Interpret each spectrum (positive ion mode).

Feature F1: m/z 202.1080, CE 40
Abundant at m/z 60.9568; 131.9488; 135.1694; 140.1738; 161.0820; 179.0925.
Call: Composition C10H12N5+; not identified further. A better scan would help confirm this. Some main peaks are unassigned, so the spectrum may be mixed. It comes off at 1046 s.

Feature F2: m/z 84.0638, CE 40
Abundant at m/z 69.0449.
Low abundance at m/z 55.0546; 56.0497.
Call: C4H7N2+; most likely C4H6N2 as [M+H]+. No structure assigned. The selected precursor is its M+1 isotope peak. Estimated probability 0.84. The spectrum may be mixed. It comes off at 1047 s.

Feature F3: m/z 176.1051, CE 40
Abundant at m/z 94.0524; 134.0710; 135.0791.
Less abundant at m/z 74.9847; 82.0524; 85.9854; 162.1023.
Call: Not annotated. It comes off at 1049 s.

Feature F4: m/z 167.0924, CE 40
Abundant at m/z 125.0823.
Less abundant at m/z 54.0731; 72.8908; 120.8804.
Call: C7H11N4O+; most likely C7H10N4O as [M+H]+. No structure assigned. Estimated probability 0.85. It comes off at 1043 s.
Peak assignments: 125.0823: C5H9N4+
Chance of each structure for C7H10N4O [M+H]+: 0.10 CC(=O)Nc1nnc(C)c(C)n1 (in silico); 0.06 CC(=O)Nc1ncc(C)c(N)n1 (in silico); 0.84 something else

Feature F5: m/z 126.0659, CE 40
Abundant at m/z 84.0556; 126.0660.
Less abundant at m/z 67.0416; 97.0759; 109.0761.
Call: C5H8N3O+; most likely C5H7N3O as [M+H]+. No structure assigned. Estimated probability 0.89. It comes off at 1045 s.
Peak assignments: 126.0660: precursor; 84.0556: C3H6N3+
Chance of each structure for C5H7N3O [M+H]+: 0.05 1-(2-amino-1H-imidazol-5-yl)ethanone, CC(=O)c1cnc(N)[nH]1; 0.04 N-(1H-pyrazol-3-yl)acetamide, CC(=O)Nc1cc[nH]n1; 0.03 N-(1H-imidazol-5-yl)acetamide, CC(=O)Nc1cnc[nH]1; 0.88 something else

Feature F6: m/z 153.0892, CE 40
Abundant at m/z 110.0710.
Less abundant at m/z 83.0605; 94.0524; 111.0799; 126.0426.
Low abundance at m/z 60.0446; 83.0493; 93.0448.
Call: Neutral losses: C2H2O to 111.0799. It comes off at 1046 s.

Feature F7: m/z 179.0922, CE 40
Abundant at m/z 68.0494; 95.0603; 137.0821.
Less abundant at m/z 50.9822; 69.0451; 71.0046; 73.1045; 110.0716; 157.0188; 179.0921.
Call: C8H11N4O+; most likely C8H10N4O as [M+H]+. No structure assigned. Estimated probability 0.88. It comes off at 1049 s.
Peak assignments: 179.0921: precursor; 137.0821: C6H9N4+; 110.0716: C5H8N3+; 95.0603: C5H7N2+; 69.0451: C3H5N2+; 68.0494: C4H6N+

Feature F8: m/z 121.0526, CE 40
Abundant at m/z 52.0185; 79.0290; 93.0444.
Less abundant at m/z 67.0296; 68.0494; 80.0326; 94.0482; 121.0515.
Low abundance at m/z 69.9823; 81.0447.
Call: No annotation. The spectrum may be mixed. It comes off at 1050 s.

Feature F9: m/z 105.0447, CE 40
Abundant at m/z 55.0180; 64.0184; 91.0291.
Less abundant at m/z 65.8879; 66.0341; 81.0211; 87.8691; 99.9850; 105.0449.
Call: Tentative composition C6H5N2+. Estimated probability 0.68. It comes off at 1043 s.
Peak assignments: 105.0449: precursor; 91.0291: C5H3N2+; 66.0341: C4H4N+; 64.0184: C4H2N+

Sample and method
Source: Canis lupus familiaris
Mass spectrometer: Thermo Q Exactive Orbitrap
Material: serum
Sample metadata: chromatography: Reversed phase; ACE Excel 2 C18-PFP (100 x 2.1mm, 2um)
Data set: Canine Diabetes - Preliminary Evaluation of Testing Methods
